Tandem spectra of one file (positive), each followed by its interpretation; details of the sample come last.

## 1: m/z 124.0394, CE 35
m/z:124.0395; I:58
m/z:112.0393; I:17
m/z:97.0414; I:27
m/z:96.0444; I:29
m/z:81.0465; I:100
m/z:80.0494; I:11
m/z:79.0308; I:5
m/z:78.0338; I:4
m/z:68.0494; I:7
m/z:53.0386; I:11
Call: Ion C6H6NO2+, likely [M+H]+ of C6H5NO2; structure open. The spectrum may be mixed. Elutes at 1.1 min.

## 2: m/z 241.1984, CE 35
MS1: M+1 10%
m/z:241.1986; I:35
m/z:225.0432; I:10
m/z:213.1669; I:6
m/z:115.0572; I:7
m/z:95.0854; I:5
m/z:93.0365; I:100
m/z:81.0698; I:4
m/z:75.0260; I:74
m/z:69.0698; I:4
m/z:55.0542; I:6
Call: Low-mass fragments fit 95.0854 C7H11+, 55.0542 C4H7+. No confident formula. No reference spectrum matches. Elutes at 0.6 min.

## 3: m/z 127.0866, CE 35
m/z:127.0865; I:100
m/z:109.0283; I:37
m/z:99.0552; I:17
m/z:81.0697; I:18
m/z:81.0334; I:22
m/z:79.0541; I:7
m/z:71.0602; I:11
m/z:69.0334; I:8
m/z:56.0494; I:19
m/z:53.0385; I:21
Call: Precursor loses C2H4 to 99.0552. Assigned ions: 99.0552 C4H7N2O+, 81.0334 C5H5O+, 56.0494 C3H6N+, 53.0385 C4H5+. Best ion formula, uncertain: C6H11N2O+. (p = 0.75) The spectrum may be mixed. Elutes at 1.2 min.

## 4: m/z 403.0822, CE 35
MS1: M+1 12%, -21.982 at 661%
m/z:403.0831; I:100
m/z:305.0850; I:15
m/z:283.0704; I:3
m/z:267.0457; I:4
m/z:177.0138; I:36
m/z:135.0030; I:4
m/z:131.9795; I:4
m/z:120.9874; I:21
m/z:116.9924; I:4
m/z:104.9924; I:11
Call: No confident formula. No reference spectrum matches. Elutes at 1.0 min.

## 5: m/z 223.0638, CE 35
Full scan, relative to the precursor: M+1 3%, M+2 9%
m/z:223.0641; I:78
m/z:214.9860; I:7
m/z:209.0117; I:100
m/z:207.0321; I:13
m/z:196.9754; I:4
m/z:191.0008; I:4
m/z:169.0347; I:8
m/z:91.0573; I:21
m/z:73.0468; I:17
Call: Likely metal adduct ion. (p = 0.55). Elutes at 0.4 min.

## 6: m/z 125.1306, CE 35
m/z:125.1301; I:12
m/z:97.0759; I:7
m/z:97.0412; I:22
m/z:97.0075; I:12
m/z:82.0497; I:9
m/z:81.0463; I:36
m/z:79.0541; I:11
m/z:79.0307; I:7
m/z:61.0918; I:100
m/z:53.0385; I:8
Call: Low-mass fragments fit 53.0385 C4H5+. No confident formula. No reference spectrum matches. The spectrum may be mixed. Elutes at 1.5 min.

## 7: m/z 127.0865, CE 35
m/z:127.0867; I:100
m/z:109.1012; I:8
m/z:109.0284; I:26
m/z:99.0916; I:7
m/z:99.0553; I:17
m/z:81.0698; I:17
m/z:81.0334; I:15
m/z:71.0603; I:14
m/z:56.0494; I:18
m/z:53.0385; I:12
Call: Precursor loses C2H4 to 99.0553. Assigned ions: 99.0553 C4H7N2O+, 81.0334 C5H5O+, 56.0494 C3H6N+. Best ion formula, uncertain: C6H11N2O+. (p = 0.75) The spectrum may be mixed. Elutes at 1.6 min.

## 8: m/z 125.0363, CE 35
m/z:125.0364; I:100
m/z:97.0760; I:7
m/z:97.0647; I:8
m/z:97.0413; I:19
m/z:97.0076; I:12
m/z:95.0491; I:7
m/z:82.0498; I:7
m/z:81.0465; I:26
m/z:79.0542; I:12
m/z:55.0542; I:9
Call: Precursor loses CO to 97.0413, CO2 to 81.0465. No confident formula. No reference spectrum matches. The spectrum may be mixed. Elutes at 0.5 min.

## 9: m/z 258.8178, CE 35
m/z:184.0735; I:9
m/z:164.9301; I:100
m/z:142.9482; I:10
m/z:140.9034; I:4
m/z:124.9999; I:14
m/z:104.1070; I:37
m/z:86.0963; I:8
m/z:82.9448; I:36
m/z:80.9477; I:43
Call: Likely inorganic or metal-containing ion. (p = 0.80). Elutes at 1.0 min.

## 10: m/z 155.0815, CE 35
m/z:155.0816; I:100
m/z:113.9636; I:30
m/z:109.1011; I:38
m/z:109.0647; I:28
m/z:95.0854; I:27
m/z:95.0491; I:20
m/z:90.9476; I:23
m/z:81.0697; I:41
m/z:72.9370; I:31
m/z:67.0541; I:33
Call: Best ion formula, uncertain: C7H11N2O2+. (p = 0.79) The spectrum may be mixed. Elutes at 0.4 min.

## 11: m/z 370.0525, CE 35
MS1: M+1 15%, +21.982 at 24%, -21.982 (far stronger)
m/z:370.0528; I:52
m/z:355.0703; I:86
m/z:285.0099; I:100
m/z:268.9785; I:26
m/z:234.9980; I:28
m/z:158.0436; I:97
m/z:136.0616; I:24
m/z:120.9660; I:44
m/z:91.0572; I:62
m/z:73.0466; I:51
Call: [M+Na]+ of C10H14N5O7P; best candidate, uncertain: adenosine 5'-monophosphate, Nc1ncnc2c1ncn2C1OC(COP(=O)(O)O)C(O)C1O. Elutes at 1.6 min.

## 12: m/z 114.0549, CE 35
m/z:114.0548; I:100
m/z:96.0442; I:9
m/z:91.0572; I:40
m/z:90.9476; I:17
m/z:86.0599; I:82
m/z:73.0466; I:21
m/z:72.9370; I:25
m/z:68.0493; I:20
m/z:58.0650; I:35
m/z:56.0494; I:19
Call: Precursor loses CO to 86.0599. Peaks explained: 86.0599 C4H8NO+, 58.0650 C3H8N+. Ion C5H8NO2+, likely [M+H]+ of C5H7NO2; structure open. (p = 0.73) The spectrum may be mixed. Elutes at 1.5 min.
Chance of each structure for C5H9NO3 [M+H-H2O]+: 5-aminolevulinic acid, NCC(=O)CCC(=O)O, p=0.07; Glutamate-1-semialdehyde, NC(C=O)CCC(=O)O, p=0.03; something else, p=0.90

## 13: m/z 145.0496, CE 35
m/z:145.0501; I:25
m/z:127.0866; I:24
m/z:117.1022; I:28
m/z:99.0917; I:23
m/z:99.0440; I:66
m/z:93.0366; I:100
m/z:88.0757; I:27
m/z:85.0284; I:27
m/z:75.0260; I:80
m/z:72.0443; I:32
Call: Precursor loses CH2O2 to 99.0440. Low-mass fragments fit 99.0440 C5H7O2+, 85.0284 C4H5O2+, 72.0443 C3H6NO+. No confident formula. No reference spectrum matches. The spectrum may be mixed. Elutes at 1.3 min.

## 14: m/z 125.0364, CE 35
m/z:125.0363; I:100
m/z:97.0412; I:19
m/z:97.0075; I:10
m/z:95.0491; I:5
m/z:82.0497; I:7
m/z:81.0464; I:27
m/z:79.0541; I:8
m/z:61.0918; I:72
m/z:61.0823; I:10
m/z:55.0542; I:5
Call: Precursor loses CO2 to 81.0464. No confident formula. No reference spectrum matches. The spectrum may be mixed. Elutes at 1.5 min.

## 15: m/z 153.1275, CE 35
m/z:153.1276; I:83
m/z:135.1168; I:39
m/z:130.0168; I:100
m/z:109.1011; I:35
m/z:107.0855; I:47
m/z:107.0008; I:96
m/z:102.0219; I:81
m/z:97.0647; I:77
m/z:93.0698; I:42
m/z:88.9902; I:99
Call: Precursor loses H2O to 135.1168, C2H6O to 107.0855, C4H8 to 97.0647. Ion C10H17O+, likely [M+H]+ of C10H16O; structure open. The spectrum may be mixed. Elutes at 0.8 min.

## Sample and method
Species: Homo sapiens
Mass spectrometer: Thermo Orbitrap Fusion Lumos Tribrid
Sample: method: reversed-phase positive mode; material: pre-infusion CD19 CAR-T cells; clinical group: leukemia; sample source: CAR-T cells; outcome: Short term responders
Study: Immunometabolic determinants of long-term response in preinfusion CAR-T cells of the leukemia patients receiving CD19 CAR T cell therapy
